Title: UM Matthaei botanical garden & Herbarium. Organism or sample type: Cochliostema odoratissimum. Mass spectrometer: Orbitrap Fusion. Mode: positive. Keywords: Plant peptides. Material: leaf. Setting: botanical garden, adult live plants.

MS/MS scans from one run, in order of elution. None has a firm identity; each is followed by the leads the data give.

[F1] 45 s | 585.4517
Weak (<15%): 462.441 336.762 335.259 [C21H35O3+] 231.174 [C16H23O+] 175.146 133.102 [C10H13+] 123.117 [C9H15+] 119.086 [C9H11+] 109.102 [C8H13+] 95.086 [C7H11+] 81.070 [C6H9+]. Medium (15-50%): 567.442 [C37H59O4+] 336.704. Strong (>50%): 585.452 [C37H61O5+ (precursor)].
Result: Tentative composition C37H61O5+. Confidence 0.87.

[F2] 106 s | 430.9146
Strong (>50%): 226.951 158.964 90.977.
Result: Likely inorganic or metal-containing ion. Confidence 0.80.

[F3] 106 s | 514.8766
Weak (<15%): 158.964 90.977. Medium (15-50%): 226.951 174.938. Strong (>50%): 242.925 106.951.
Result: Likely inorganic or metal-containing ion. Confidence 0.80.

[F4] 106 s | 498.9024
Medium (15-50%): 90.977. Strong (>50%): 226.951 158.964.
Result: Reads as salt cluster ion (C7H3O10F6Na6+). Confidence 0.96.

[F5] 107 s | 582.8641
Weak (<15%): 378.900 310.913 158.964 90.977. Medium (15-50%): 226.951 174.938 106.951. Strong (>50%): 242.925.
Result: Likely inorganic or metal-containing ion. Confidence 0.80.

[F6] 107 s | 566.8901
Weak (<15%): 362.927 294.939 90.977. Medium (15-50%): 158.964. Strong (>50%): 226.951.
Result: Likely inorganic or metal-containing ion. Confidence 0.80.

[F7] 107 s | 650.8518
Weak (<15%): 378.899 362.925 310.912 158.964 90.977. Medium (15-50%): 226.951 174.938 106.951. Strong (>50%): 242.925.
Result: Likely inorganic or metal-containing ion. Confidence 0.80.

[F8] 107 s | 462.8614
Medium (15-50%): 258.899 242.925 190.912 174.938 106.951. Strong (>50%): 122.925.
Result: Likely inorganic or metal-containing ion. Confidence 0.80.

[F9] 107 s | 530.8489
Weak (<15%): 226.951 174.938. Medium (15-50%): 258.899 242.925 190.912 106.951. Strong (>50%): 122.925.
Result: Likely inorganic or metal-containing ion. Confidence 0.80.

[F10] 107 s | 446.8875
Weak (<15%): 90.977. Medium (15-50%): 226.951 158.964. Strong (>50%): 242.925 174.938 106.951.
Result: Likely inorganic or metal-containing ion. Confidence 0.80.

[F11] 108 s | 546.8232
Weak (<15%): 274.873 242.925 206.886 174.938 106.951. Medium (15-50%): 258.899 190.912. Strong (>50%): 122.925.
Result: Likely inorganic or metal-containing ion. Confidence 0.80.

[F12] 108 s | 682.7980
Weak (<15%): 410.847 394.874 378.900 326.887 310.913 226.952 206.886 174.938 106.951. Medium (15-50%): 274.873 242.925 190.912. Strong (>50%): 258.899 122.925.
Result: Likely inorganic or metal-containing ion. Confidence 0.80.

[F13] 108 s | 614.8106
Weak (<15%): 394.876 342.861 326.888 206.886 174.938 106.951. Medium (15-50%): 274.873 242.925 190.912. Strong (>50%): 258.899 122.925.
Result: Likely inorganic or metal-containing ion. Confidence 0.80.

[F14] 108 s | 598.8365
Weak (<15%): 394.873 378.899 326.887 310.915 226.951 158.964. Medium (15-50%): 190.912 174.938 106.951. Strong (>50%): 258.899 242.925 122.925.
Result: Likely inorganic or metal-containing ion. Confidence 0.80.

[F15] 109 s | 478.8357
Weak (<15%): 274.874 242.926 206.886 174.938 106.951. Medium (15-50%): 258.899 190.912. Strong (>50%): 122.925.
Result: Likely inorganic or metal-containing ion. Confidence 0.80.

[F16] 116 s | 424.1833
Weak (<15%): 336.757 262.108 197.796 162.134 162.055 149.060 [C9H9O2+] 145.050 140.070 112.076 85.029 [C4H5O2+]. Medium (15-50%): 177.054 [C10H9O3+]. Strong (>50%): 227.091 [C11H15O5+] 209.081 [C11H13O4+] 167.070 [C9H11O3+].
Result: Tentatively COc1cc(C(O)C(CO)OC2OC(CO)C(O)C(O)C2O)cc(OC)c1O or a related isomer (C17H26O11, [M+NH4]+). Confidence 0.51.
Structure candidates for C17H26O11 [M+NH4]+, most likely first: 0.15 COc1cc(C(O)C(O)CO)cc(OC)c1OC1OC(CO)C(O)C(O)C1O; 0.13 COc1cc(C(O)C(CO)OC2OC(CO)C(O)C(O)C2O)cc(OC)c1O; 0.12 COc1cc(C(OC2OC(CO)C(O)C(O)C2O)C(O)CO)cc(OC)c1O; 0.03 COc1cc(C(O)C(O)COC2OC(CO)C(O)C(O)C2O)cc(OC)c1O; 0.57 not listed

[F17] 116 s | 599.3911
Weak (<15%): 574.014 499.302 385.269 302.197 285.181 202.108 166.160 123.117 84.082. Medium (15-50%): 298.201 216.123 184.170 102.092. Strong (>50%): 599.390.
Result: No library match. Tentative formulas, best first: C31H55N2O9+ (90% of fragment height). Low-mass fragments fit 166.160 C11H20N+, 123.117 C9H15+, 102.092 C5H12NO+, 84.082 C5H10N+. Often a marker: 84.082 (lysine or pipecolate immonium); isomers are possible.

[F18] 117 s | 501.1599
Weak (<15%): 336.729 145.029 [C9H5O2+] 127.039 [C6H7O3+] 126.843 89.083 50.046. Medium (15-50%): 339.107 [C16H19O8+]. Strong (>50%): 501.158 [C22H29O13+ (precursor)] 177.055 [C10H9O3+].
Result: Likely formula C22H30O14 ([M+H-H2O]+, ion C22H29O13+). Likely class: Cinnamic acids and derivatives. Confidence 0.84.
Structure candidates for C22H30O14 [M+H-H2O]+, most likely first: 0.08 Sibiricose A5, COc1cc(C=CC(=O)OC2C(O)C(CO)OC2(CO)OC2OC(CO)C(O)C(O)C2O)ccc1O; 0.06 Arillatose B, COc1cc(C=CC(=O)OCC2OC(OC3(CO)OC(CO)C(O)C3O)C(O)C(O)C2O)ccc1O; 0.86 not listed

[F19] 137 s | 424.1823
Weak (<15%): 403.253 336.748 336.713 194.058 181.083 155.070 149.059 [C9H9O2+] 145.049 91.879 85.029 [C4H5O2+]. Medium (15-50%): 177.055 [C10H9O3+]. Strong (>50%): 227.091 [C11H15O5+] 209.081 [C11H13O4+] 167.070 [C9H11O3+].
Result: Tentatively COc1cc(C(O)C(CO)OC2OC(CO)C(O)C(O)C2O)cc(OC)c1O or a related isomer (C17H26O11, [M+NH4]+). Confidence 0.51.
Structure candidates for C17H26O11 [M+NH4]+, most likely first: 0.15 COc1cc(C(O)C(O)CO)cc(OC)c1OC1OC(CO)C(O)C(O)C1O; 0.13 COc1cc(C(O)C(CO)OC2OC(CO)C(O)C(O)C2O)cc(OC)c1O; 0.12 COc1cc(C(OC2OC(CO)C(O)C(O)C2O)C(O)CO)cc(OC)c1O; 0.03 COc1cc(C(O)C(O)COC2OC(CO)C(O)C(O)C2O)cc(OC)c1O; 0.57 not listed

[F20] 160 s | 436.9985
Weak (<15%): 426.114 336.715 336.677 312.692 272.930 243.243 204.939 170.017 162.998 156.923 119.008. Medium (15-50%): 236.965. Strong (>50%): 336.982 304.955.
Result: Likely inorganic or metal-containing ion. Confidence 0.80.

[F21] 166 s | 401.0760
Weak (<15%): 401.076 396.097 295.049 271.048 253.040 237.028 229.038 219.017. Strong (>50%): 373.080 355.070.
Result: Likely metal adduct ion. This scan alone may not settle the call. Confidence 0.71.

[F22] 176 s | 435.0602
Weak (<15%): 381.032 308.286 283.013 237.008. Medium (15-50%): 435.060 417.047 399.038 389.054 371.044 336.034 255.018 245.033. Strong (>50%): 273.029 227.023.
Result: Likely metal adduct ion. Confidence 0.76.

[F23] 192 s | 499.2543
Weak (<15%): 446.220 310.247 295.060 273.185 [C18H25O2+] 255.174 [C18H23O+] 191.106 [C12H15O2+] 127.039 [C6H7O3+] 85.029 [C4H5O2+]. Medium (15-50%): 336.736 283.170 265.160 [C19H21O+]. Strong (>50%): 337.200 [C19H29O5+] 319.191 [C19H27O4+] 301.180 [C19H25O3+].
Result: Likely formula C25H38O10 ([M+H]+, ion C25H39O10+). Confidence 0.70.

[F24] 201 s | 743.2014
Medium (15-50%): 221.042 [C9H10NaO5+] 185.042 [C6H10NaO5+]. Strong (>50%): 383.095 [C15H20NaO10+].
Result: Tentative composition C30H40NaO20+. Confidence 0.90.

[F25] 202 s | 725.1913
Weak (<15%): 577.774 459.183 458.367 336.704 336.668 309.784 289.247 221.041 203.032 [C9H8NaO4+] 74.955 62.944. Medium (15-50%): 185.042 [C6H10NaO5+]. Strong (>50%): 383.095 [C15H20NaO10+] 365.084 [C15H18NaO9+].
Result: Likely formula C30H38O19 ([M+Na]+, ion C30H38NaO19+). Likely class: Tannins. Confidence 0.84.

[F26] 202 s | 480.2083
Weak (<15%): 435.948 336.672 247.096 [C14H15O4+] 229.087 [C14H13O3+] 97.029 [C5H5O2+] 91.040 [C3H7O3+]. Medium (15-50%): 265.107 205.086 [C12H13O3+] 187.075 [C12H11O2+] 163.060 [C6H11O5+] 127.039 [C6H7O3+]. Strong (>50%): 145.049 [C6H9O4+] 121.065 [C8H9O+] 85.029 [C4H5O2+].
Result: Tentatively OCC1OC(OCCc2ccc(OC3OC(CO)C(O)C(O)C3O)cc2)C(O)C(O)C1O or a related isomer (C20H30O12, [M+NH4]+). Confidence 0.50.

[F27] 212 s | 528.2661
Weak (<15%): 370.276 271.081 [C12H15O7+] 151.112 [C10H15O+] 96.060 83.050 [C5H7O+] 81.071 [C6H9+] 71.050 [C4H7O+]. Medium (15-50%): 307.102 [C12H19O9+] 127.039 [C6H7O3+] 103.040 [C4H7O3+] 85.029 [C4H5O2+]. Strong (>50%): 169.122 [C10H17O2+] 163.060 [C6H11O5+] 145.050 [C6H9O4+].
Result: Tentative composition C22H42NO13+. Confidence 0.89.

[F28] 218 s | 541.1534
Weak (<15%): 361.089 [C16H18NaO8+] 344.121 343.117 [C19H19O6+] 326.110 203.053 [C6H12NaO6+] 167.032 [C6H8NaO4+] 165.054 162.064 161.060 [C10H9O2+] 83.035. Medium (15-50%): 180.073 179.070 [C10H11O3+]. Strong (>50%): 541.152 [C22H30NaO14+ (precursor)] 379.100 [C16H20NaO9+].
Result: Tentatively Sibiricose A5, COc1cc(C=CC(=O)OC2C(O)C(CO)OC2(CO)OC2OC(CO)C(O)C(O)C2O)ccc1O or a related isomer (C22H30O14, [M+Na]+). Confidence 0.51.
Structure candidates for C22H30O14 [M+Na]+, most likely first: 0.13 Sibiricose A5, COc1cc(C=CC(=O)OC2C(O)C(CO)OC2(CO)OC2OC(CO)C(O)C(O)C2O)ccc1O; 0.08 Arillatose B, COc1cc(C=CC(=O)OCC2OC(OC3(CO)OC(CO)C(O)C3O)C(O)C(O)C2O)ccc1O; 0.79 not listed

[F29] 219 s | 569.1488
Weak (<15%): 503.389 245.063 [C8H14NaO7+] 229.104 [C9H18NaO5+] 215.271 167.032 [C6H8NaO4+] 60.083 59.043. Medium (15-50%): 347.075. Strong (>50%): 569.147 [C23H30NaO15+ (precursor)] 365.084 [C15H18NaO9+].
Result: Tentative composition C23H30NaO15+. Confidence 0.86.
